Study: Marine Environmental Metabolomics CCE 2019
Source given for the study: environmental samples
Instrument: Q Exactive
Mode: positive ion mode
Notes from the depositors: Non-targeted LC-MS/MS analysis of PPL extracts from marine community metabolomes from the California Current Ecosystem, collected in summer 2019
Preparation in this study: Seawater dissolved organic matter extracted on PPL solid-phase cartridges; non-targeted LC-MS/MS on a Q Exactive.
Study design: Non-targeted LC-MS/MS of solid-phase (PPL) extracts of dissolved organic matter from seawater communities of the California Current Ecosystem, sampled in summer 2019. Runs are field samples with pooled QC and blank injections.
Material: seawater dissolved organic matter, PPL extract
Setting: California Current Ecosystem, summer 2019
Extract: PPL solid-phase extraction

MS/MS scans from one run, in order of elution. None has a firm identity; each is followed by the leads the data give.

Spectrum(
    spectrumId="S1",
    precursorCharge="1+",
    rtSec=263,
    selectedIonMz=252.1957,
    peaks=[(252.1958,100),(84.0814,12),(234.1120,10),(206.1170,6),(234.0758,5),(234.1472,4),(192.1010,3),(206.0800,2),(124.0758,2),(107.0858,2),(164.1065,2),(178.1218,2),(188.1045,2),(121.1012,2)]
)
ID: Ion formula C15H26NO2+; adduct and structure open.

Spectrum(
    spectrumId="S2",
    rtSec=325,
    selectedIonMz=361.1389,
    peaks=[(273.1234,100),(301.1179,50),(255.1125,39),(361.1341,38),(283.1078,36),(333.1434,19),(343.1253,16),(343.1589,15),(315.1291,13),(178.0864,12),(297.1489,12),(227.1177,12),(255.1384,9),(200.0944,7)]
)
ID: Ion C18H21N2O6+, likely [M+H]+ of C18H20N2O6; structure open.

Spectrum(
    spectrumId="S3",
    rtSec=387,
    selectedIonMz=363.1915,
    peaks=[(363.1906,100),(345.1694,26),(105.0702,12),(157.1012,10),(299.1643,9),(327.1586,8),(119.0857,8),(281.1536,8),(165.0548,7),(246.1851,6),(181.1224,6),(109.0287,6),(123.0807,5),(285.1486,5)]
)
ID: By mass alone: 157.1012 C12H13+, 123.0807 C8H11O+, 119.0857 C9H11+, 109.0287 C6H5O2+, 105.0702 C8H9+. Formula: undetermined. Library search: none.

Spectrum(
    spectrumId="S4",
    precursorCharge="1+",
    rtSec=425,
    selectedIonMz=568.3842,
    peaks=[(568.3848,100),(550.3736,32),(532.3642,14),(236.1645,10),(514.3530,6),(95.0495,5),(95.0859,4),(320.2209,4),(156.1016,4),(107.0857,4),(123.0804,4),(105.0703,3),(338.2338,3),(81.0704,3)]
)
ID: Best ion formula, uncertain: C31H54NO8+. Estimated probability 0.79.
Peak formulas, by exact mass: 81.0704 C6H9+; 95.0495 C6H7O+; 95.0859 C7H11+; 105.0703 C8H9+; 107.0857 C8H11+; 123.0804 C8H11O+; 156.1016 C8H14NO2+; 236.1645 C14H22NO2+; 338.2338 C19H32NO4+; 514.3530 C31H48NO5+ (loss of 3 H2O); 532.3642 C31H50NO6+ (loss of 2 H2O); 568.3848 C31H54NO8+ precursor

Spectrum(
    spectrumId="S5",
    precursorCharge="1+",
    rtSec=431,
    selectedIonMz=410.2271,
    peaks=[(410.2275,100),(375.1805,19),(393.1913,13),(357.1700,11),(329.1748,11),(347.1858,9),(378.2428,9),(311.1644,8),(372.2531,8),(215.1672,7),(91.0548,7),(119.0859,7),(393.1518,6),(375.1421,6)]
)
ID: By mass alone: 119.0859 C9H11+, 91.0548 C7H7+. Formula: undetermined. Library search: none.

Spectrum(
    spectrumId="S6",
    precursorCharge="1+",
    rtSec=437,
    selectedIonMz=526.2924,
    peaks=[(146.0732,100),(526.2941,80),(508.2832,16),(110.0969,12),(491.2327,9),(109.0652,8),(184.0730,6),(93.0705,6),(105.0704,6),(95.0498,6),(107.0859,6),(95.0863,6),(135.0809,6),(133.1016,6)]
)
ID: Precursor loses H2O to 508.2832. Formula candidates: C27H45NO7P+, score 0.89. The first would be C27H44NO7P as [M+H]+. Under C27H45NO7P+: fragments: 508.2832 C27H43NO6P+, 184.0730 C5H15NO4P+, 135.0809 C9H11O+, 110.0969 C7H12N+, 109.0652 C7H9O+, 107.0859 C8H11+, 105.0704 C8H9+, 95.0863 C7H11+, 95.0498 C6H7O+, 93.0705 C7H9+. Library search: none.

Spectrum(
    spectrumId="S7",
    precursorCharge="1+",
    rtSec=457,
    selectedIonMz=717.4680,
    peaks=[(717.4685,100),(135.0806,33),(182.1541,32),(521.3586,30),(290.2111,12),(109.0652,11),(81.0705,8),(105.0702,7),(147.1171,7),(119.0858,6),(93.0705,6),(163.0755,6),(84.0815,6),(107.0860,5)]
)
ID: Formula candidates: C40H65N2O9+, score 0.66. The first would be C40H64N2O9 as [M+H]+. Under C40H65N2O9+: main product ions: 521.3586 C29H49N2O6+, 182.1541 C11H20NO+, 163.0755 C10H11O2+, 147.1171 C11H15+, 135.0806 C9H11O+, 119.0858 C9H11+, 109.0652 C7H9O+, 107.0860 C8H11+, 105.0702 C8H9+, 93.0705 C7H9+, 84.0815 C5H10N+, 81.0705 C6H9+. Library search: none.

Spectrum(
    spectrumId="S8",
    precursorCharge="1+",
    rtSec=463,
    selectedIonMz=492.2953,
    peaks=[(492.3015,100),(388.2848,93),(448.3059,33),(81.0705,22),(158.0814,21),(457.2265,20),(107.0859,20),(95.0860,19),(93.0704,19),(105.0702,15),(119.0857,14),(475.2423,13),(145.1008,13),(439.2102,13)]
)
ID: Precursor loses CO2 to 448.3059. Formula candidates: C27H42NO7+, score 0.74. Under C27H42NO7+: assigned ions: 448.3059 C26H42NO5+, 388.2848 C24H38NO3+, 158.0814 C7H12NO3+, 119.0857 C9H11+, 107.0859 C8H11+, 105.0702 C8H9+, 95.0860 C7H11+, 93.0704 C7H9+, 81.0705 C6H9+. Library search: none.

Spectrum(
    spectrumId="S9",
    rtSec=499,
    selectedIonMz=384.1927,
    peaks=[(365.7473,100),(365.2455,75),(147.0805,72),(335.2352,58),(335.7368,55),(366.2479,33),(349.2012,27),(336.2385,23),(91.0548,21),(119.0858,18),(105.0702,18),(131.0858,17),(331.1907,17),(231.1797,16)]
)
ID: By mass alone: 147.0805 C10H11O+, 131.0858 C10H11+, 119.0858 C9H11+, 105.0702 C8H9+, 91.0548 C7H7+. Formula: undetermined. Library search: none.

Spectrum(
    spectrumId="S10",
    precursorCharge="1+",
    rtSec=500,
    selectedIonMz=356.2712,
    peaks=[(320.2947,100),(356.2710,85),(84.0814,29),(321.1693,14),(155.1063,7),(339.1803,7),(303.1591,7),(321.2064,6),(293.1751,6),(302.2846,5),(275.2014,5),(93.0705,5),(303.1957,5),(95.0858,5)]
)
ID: Precursor loses HCl to 320.2947. By mass alone: 84.0814 C5H10N+. Formula candidates: C21H39ClNO+, score 0.12. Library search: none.

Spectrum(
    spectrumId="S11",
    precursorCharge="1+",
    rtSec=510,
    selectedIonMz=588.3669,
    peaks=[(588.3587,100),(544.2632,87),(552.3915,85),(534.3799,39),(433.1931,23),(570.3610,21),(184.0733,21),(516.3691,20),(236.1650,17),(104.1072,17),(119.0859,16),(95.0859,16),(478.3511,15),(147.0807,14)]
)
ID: Precursor loses HCl to 552.3915. By mass alone: 119.0859 C9H11+, 104.1072 C5H14NO+, 95.0859 C7H11+. Formula: undetermined. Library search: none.

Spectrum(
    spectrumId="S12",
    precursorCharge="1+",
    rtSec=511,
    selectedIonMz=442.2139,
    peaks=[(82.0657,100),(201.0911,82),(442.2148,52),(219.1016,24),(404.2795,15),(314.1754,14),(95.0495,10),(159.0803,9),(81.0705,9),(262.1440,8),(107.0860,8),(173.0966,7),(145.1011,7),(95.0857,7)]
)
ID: By mass alone: 107.0860 C8H11+, 95.0857 C7H11+, 95.0495 C6H7O+, 82.0657 C5H8N+, 81.0705 C6H9+. Formula candidates: C25H33NO4P+, score 0.26. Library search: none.

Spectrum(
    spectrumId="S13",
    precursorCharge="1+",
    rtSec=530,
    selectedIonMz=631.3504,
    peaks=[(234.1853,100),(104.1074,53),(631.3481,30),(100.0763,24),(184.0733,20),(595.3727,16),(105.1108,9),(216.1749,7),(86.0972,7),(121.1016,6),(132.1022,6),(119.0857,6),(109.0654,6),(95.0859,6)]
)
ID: By mass alone: 132.1022 C6H14NO2+, 121.1016 C9H13+, 119.0857 C9H11+, 109.0654 C7H9O+, 104.1074 C5H14NO+, 100.0763 C5H10NO+, 95.0859 C7H11+. Formula: undetermined. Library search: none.

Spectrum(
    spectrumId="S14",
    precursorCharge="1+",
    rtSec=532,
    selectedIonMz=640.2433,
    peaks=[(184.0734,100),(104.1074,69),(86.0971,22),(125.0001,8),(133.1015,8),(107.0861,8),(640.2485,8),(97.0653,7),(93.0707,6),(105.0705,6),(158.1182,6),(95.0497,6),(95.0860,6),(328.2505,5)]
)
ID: By mass alone: 158.1182 C8H16NO2+, 107.0861 C8H11+, 105.0705 C8H9+, 104.1074 C5H14NO+, 97.0653 C6H9O+, 95.0860 C7H11+, 95.0497 C6H7O+, 93.0707 C7H9+, 86.0971 C5H12N+. Formula: undetermined. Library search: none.

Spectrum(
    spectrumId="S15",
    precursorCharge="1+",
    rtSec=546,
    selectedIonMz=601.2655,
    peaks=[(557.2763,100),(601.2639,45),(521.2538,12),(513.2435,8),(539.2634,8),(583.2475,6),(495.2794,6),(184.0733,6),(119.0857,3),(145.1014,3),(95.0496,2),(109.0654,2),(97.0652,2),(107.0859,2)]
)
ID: Best ion formula, uncertain: C33H37N4O7+. Estimated probability 0.58.
Peak formulas, by exact mass: 557.2763 C32H37N4O5+ (loss of CO2); 601.2639 C33H37N4O7+ precursor

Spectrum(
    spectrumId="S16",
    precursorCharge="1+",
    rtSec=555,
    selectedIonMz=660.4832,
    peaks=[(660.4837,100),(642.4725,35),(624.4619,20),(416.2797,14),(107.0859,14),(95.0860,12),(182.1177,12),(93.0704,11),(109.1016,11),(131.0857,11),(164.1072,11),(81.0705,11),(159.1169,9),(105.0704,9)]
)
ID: Best ion formula, uncertain: C39H66NO7+. Estimated probability 0.65.
Peak formulas, by exact mass: 81.0705 C6H9+; 93.0704 C7H9+; 95.0860 C7H11+; 105.0704 C8H9+; 107.0859 C8H11+; 109.1016 C8H13+; 131.0857 C10H11+; 164.1072 C10H14NO+; 182.1177 C10H16NO2+; 416.2797 C25H38NO4+; 660.4837 C39H66NO7+ precursor

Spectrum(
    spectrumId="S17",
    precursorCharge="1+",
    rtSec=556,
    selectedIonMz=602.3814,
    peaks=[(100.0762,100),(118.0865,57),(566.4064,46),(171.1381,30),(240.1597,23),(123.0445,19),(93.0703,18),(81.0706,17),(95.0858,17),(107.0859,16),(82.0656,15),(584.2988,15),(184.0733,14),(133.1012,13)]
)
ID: Precursor loses HCl to 566.4064. By mass alone: 171.1381 C10H19O2+, 123.0445 C7H7O2+, 118.0865 C5H12NO2+, 107.0859 C8H11+, 100.0762 C5H10NO+, 95.0858 C7H11+, 93.0703 C7H9+, 82.0656 C5H8N+, 81.0706 C6H9+. Formula: undetermined. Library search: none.

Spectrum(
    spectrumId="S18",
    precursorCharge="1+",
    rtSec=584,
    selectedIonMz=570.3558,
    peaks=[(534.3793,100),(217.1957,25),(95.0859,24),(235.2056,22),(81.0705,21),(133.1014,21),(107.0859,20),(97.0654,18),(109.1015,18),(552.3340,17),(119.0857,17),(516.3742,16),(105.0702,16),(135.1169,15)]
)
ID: By mass alone: 135.1169 C10H15+, 119.0857 C9H11+, 109.1015 C8H13+, 107.0859 C8H11+, 105.0702 C8H9+, 97.0654 C6H9O+, 95.0859 C7H11+, 81.0705 C6H9+. Formula: undetermined. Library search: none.

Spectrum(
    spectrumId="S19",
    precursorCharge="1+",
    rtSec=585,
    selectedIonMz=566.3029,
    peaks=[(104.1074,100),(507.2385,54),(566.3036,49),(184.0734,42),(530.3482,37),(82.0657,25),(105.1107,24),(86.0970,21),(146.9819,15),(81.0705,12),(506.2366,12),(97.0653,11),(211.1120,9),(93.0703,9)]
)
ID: By mass alone: 104.1074 C5H14NO+, 97.0653 C6H9O+, 93.0703 C7H9+, 86.0970 C5H12N+, 82.0657 C5H8N+, 81.0705 C6H9+. Formula: undetermined. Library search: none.

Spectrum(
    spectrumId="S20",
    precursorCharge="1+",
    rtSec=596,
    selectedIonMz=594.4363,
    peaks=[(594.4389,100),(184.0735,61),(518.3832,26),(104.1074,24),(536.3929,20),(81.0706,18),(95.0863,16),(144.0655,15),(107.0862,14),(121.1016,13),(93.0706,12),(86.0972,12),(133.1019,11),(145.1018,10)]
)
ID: By mass alone: 144.0655 C6H10NO3+, 121.1016 C9H13+, 107.0862 C8H11+, 104.1074 C5H14NO+, 95.0863 C7H11+, 93.0706 C7H9+, 86.0972 C5H12N+, 81.0706 C6H9+. Formula: undetermined. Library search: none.

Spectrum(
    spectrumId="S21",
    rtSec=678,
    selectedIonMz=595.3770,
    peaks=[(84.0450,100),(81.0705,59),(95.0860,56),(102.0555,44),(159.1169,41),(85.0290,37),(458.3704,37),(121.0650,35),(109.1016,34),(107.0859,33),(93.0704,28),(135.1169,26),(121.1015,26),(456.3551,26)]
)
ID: By mass alone: 135.1169 C10H15+, 121.1015 C9H13+, 121.0650 C8H9O+, 109.1016 C8H13+, 107.0859 C8H11+, 102.0555 C4H8NO2+, 95.0860 C7H11+, 93.0704 C7H9+, 85.0290 C4H5O2+, 84.0450 C4H6NO+, 81.0705 C6H9+. Formula candidates: C32H55N2O6S+, score 0.10. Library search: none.

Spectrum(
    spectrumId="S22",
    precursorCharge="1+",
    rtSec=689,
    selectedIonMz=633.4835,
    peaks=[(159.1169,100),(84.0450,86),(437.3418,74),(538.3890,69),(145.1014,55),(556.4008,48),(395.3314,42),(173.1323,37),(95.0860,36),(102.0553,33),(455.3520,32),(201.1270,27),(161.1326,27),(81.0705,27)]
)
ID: By mass alone: 161.1326 C12H17+, 102.0553 C4H8NO2+, 95.0860 C7H11+, 84.0450 C4H6NO+, 81.0705 C6H9+. Formula: undetermined. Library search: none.

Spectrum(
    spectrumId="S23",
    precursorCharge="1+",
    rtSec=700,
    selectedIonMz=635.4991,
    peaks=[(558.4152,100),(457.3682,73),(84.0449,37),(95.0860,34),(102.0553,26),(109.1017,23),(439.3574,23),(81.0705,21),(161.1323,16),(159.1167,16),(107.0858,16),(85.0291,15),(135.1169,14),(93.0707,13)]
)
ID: Formula candidates: C37H67N2O6+, score 0.56. Under C37H67N2O6+: fragment formulas: 558.4152 C34H56NO5+, 457.3682 C30H49O3+, 161.1323 C12H17+, 135.1169 C10H15+, 109.1017 C8H13+, 107.0858 C8H11+, 102.0553 C4H8NO2+, 95.0860 C7H11+, 93.0707 C7H9+, 85.0291 C4H5O2+, 84.0449 C4H6NO+, 81.0705 C6H9+. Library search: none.
